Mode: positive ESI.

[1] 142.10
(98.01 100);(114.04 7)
Tentative composition C6H12N3O+. A better scan would help confirm this. Eluted at 1069 s. CE 35.

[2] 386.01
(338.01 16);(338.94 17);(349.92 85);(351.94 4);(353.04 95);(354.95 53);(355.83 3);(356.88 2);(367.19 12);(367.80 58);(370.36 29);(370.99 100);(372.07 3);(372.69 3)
Likely inorganic or metal-containing ion. A better scan would help confirm this. Eluted at 1147 s. CE 35.

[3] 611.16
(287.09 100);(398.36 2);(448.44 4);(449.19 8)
Tentative composition C27H31O16+. A better scan would help confirm this. Eluted at 1268 s. CE 35.

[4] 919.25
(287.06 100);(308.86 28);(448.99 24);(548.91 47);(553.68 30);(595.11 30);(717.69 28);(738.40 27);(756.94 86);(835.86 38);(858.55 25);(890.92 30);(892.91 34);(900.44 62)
Likely Cyanidin 3-xylosyl(feruloylglucosyl)galactoside, COc1cc(C=CC(=O)OCC2OC(OCC3OC(Oc4cc5c(O)cc(O)cc5[o+]c4-c4ccc(O)c(O)c4)C(OC4OCC(O)C(O)C4O)C(O)C3O)C(O)C(O)C2O)ccc1O or a close isomer (C42H47O23, [M]+). Eluted at 1356 s. CE 35.

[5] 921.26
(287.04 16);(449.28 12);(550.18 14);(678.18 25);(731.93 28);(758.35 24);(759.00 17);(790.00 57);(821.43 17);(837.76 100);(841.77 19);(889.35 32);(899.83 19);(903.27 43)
Tentative composition C42H47O23+. What was isolated is the M+2 isotope of that ion. Eluted at 1359 s. CE 35.

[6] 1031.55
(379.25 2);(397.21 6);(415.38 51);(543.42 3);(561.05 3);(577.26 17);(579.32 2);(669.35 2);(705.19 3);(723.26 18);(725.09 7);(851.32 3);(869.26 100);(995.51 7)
Tentative composition C51H83O21+. A better scan would help confirm this. Eluted at 1445 s. CE 35.

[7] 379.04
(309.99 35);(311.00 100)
Likely inorganic or metal-containing ion. A better scan would help confirm this. Eluted at 1564 s. CE 35.

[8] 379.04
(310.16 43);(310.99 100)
Likely inorganic or metal-containing ion. A better scan would help confirm this. Eluted at 1566 s. CE 35.

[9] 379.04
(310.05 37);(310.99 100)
Likely inorganic or metal-containing ion. A better scan would help confirm this. Eluted at 1568 s. CE 35.

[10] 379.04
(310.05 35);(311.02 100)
Likely inorganic or metal-containing ion. A better scan would help confirm this. Eluted at 1569 s. CE 35.

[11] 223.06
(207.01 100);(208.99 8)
Likely siloxane background ion. A better scan would help confirm this. Eluted at 1569 s. CE 35.

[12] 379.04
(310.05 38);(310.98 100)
Likely inorganic or metal-containing ion. A better scan would help confirm this. Eluted at 1571 s. CE 35.

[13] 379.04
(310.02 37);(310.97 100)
Likely inorganic or metal-containing ion. A better scan would help confirm this. Eluted at 1573 s. CE 35.

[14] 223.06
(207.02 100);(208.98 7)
Likely siloxane background ion. A better scan would help confirm this. Eluted at 1574 s. CE 35.

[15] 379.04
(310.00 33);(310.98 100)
Likely inorganic or metal-containing ion. A better scan would help confirm this. Eluted at 1574 s. CE 35.

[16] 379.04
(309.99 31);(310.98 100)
Likely inorganic or metal-containing ion. A better scan would help confirm this. Eluted at 1576 s. CE 35.

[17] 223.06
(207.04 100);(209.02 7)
Likely siloxane background ion. A better scan would help confirm this. Eluted at 1577 s. CE 35.

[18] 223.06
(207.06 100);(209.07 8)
Likely siloxane background ion. A better scan would help confirm this. Eluted at 1579 s. CE 35.

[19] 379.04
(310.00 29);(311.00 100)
Likely inorganic or metal-containing ion. A better scan would help confirm this. Eluted at 1581 s. CE 35.

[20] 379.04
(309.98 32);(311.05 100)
Likely inorganic or metal-containing ion. A better scan would help confirm this. Eluted at 1583 s. CE 35.

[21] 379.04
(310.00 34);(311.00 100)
Likely inorganic or metal-containing ion. A better scan would help confirm this. Eluted at 1586 s. CE 35.

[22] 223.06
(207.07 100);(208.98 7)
Likely siloxane background ion. A better scan would help confirm this. Eluted at 1615 s. CE 35.

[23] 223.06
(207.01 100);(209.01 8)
Likely siloxane background ion. A better scan would help confirm this. Eluted at 1617 s. CE 35.

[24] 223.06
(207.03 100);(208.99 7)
Likely siloxane background ion. A better scan would help confirm this. Eluted at 1626 s. CE 35.

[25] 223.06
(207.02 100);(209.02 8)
Likely siloxane background ion. A better scan would help confirm this. Eluted at 1628 s. CE 35.

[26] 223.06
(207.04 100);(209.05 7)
Likely siloxane background ion. A better scan would help confirm this. The spectrum may be mixed. Eluted at 1629 s. CE 35.

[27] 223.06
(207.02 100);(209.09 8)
Likely siloxane background ion. A better scan would help confirm this. The spectrum may be mixed. Eluted at 1634 s. CE 35.

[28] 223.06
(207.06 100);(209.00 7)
Likely siloxane background ion. A better scan would help confirm this. The spectrum may be mixed. Eluted at 1636 s. CE 35.

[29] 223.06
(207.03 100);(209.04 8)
Likely siloxane background ion. A better scan would help confirm this. Eluted at 1638 s. CE 35.

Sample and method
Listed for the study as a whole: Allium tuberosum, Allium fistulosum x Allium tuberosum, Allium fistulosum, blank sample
Instrument: LTQ-FT (Thermo Fisher Scientific)
Sample metadata: organism: Allium fistulosum; tissue: leaf; cultivar: Nissatonegi
Title: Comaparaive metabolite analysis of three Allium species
